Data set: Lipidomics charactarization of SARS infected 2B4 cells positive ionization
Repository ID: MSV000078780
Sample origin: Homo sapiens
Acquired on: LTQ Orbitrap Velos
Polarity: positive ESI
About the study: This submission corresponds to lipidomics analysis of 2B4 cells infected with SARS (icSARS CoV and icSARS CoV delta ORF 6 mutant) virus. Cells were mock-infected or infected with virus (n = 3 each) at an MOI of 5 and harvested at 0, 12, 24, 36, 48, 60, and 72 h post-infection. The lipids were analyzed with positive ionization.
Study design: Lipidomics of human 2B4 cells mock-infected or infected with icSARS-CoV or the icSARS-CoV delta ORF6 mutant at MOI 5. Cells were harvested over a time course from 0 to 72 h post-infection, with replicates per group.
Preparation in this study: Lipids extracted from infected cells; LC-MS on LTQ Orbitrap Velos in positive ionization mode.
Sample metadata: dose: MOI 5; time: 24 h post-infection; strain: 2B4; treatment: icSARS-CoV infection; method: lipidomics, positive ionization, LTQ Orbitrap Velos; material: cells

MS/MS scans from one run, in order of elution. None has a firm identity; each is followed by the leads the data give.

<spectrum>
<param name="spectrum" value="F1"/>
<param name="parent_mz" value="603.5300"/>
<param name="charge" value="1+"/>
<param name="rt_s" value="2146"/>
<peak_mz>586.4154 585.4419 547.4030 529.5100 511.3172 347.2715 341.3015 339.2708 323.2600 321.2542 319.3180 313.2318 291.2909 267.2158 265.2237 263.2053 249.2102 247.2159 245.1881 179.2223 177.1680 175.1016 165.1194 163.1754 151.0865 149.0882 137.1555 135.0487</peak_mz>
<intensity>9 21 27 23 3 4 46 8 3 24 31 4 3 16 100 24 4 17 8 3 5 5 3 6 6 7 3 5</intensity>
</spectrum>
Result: Best ion formula, uncertain: C39H71O4+.

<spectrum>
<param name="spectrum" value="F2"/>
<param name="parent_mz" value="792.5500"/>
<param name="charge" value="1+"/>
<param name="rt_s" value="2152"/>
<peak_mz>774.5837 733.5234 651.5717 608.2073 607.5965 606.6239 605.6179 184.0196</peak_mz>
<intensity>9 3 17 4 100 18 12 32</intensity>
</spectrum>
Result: Best ion formula, uncertain: C45H79NO8P+. A better scan would help confirm this.

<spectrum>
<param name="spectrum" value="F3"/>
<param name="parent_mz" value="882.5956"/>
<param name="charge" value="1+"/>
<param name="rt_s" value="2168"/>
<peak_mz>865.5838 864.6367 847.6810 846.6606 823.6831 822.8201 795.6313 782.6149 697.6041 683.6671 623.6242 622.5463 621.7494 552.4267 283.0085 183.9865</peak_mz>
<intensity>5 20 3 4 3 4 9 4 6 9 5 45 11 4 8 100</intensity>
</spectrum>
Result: Best ion formula, uncertain: C52H85NO8P+. A better scan would help confirm this.

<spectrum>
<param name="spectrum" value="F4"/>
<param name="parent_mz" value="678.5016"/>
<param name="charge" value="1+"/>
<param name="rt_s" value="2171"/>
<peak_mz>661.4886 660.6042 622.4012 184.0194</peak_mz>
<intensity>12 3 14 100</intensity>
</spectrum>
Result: Composition C36H73NO8P+; not identified further. A better scan would help confirm this. Much of the strong signal is not assigned to this ion.

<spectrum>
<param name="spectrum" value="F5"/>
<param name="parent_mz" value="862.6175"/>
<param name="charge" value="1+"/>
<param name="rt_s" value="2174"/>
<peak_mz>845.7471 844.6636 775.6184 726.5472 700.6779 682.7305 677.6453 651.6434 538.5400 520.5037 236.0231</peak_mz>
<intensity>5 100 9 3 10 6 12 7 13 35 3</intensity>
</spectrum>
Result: Best ion formula, uncertain: C46H88NO13+. Much of the strong signal is not assigned to this ion.

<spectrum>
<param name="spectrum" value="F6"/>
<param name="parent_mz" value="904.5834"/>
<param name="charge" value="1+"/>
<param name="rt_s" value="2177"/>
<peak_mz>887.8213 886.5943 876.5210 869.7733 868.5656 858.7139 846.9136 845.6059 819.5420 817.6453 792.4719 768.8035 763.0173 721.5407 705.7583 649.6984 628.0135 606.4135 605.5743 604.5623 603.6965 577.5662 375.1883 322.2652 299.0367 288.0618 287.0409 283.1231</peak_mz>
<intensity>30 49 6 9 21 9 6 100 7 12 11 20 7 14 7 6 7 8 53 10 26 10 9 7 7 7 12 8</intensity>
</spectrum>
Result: Best ion formula, uncertain: C47H87NO13P+.

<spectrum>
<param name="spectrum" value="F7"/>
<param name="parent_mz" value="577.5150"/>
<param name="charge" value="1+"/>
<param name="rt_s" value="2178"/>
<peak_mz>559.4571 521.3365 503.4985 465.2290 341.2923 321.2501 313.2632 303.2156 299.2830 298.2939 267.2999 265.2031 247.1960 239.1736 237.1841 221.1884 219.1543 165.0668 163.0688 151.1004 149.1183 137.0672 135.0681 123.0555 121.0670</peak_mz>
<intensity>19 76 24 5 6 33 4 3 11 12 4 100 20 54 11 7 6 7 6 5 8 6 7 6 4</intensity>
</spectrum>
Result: Composition C37H69O4+; not identified further. A better scan would help confirm this.

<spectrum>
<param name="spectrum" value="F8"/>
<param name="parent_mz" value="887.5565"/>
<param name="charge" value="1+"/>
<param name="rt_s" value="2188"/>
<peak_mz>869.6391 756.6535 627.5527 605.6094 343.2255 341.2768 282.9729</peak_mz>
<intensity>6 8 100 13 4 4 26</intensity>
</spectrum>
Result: Ion C45H85NaO13P+, likely [M+Na]+ of C45H85O13P; structure open. A better scan would help confirm this. Confidence 0.93.

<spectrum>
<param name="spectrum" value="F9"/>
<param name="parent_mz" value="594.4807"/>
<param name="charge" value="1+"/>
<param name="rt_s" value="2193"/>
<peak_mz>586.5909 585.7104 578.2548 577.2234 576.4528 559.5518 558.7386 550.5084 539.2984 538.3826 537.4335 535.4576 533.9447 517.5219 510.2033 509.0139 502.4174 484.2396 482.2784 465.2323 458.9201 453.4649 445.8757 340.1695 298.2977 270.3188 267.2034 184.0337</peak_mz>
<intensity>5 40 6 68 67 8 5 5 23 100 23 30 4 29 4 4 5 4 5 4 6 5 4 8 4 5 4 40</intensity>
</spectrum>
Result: Composition C32H69NO6P+; not identified further. A better scan would help confirm this.

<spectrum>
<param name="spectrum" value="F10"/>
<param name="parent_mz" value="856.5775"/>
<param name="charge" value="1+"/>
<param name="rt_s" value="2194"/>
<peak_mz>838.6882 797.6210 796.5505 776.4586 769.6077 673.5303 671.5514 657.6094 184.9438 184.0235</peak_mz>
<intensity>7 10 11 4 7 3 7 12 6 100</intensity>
<annotation>"" "" "" "" "" "" "" "" "" "C7H6NO5+"</annotation>
</spectrum>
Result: A weak lead: PC 42:9, C50H82NO8P, [M+H]+. Confidence 0.51.

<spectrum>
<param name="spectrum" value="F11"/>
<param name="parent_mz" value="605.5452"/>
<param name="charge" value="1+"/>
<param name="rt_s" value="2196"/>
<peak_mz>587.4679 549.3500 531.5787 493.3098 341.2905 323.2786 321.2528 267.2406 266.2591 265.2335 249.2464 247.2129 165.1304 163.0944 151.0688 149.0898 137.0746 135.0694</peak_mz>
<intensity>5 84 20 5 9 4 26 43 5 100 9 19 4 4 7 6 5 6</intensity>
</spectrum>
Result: Best ion formula, uncertain: C39H73O4+.

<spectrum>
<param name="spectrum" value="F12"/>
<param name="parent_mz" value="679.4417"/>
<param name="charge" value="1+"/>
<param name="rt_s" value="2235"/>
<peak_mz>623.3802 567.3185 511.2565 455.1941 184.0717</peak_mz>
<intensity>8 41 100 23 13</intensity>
<annotation>"C38H56O5P+ loss of C4H8" "C34H48O5P+" "C30H40O5P+" "C26H32O5P+" ""</annotation>
</spectrum>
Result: Ion C42H64O5P+, likely [M+H]+ of C42H63O5P; structure open. Likely class: Organic phosphoric acids and derivatives. Confidence 0.81.

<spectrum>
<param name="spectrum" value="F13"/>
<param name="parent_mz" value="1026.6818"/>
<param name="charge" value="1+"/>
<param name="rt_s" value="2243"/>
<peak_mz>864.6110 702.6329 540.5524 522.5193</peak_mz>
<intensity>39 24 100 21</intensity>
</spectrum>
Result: Best ion formula, uncertain: C52H100NO18+. A better scan would help confirm this. Much of the strong signal is not assigned to this ion.

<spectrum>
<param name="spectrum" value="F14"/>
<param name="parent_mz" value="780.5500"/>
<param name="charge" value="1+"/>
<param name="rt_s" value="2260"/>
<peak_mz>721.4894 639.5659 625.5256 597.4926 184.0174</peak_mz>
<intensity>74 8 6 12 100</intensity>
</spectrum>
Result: Best ion formula, uncertain: C44H79NO8P+. A better scan would help confirm this.

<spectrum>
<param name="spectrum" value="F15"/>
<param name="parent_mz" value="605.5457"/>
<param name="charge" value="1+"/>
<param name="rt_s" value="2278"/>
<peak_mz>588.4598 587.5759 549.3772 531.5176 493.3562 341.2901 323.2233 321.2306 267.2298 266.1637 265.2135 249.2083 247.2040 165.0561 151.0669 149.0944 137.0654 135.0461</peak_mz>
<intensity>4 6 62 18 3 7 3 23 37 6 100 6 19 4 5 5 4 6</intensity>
<annotation>"" "" "" "" "" "" "" "" "C17H31O2+" "" "C17H29O2+" "" "C17H27O+" "" "" "C10H13O+" "" ""</annotation>
</spectrum>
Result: Best ion formula, uncertain: C39H73O4+. Confidence 0.78.

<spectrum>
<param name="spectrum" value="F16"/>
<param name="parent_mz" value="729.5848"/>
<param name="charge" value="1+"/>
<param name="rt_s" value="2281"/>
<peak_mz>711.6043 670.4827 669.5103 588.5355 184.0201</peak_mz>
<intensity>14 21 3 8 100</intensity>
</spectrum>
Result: Best ion formula, uncertain: C41H82N2O6P+. A better scan would help confirm this.

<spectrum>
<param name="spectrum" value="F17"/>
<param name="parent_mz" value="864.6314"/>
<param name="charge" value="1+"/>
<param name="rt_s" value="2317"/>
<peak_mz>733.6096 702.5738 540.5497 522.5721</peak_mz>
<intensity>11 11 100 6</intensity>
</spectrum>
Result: Composition C46H90NO13+; not identified further. A better scan would help confirm this.

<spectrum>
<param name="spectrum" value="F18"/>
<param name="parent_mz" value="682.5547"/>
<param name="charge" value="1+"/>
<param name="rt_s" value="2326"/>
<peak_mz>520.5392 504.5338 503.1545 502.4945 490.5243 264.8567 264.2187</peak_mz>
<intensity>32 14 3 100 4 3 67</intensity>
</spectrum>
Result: Likely inorganic or metal-containing ion. A better scan would help confirm this. Confidence 0.78.

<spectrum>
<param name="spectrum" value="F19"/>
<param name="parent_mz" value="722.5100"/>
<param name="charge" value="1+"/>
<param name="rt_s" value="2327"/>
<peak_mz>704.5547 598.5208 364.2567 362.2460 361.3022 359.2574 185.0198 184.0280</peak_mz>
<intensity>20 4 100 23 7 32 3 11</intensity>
<annotation>"" "" "C18H39NO4P+" "C25H32NO+" "" "C26H33N+•" "" ""</annotation>
</spectrum>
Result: Ion C41H73NO7P+, likely [M+H]+ of C41H72NO7P; structure open. Likely class: Glycerophospholipids. Confidence 0.80.
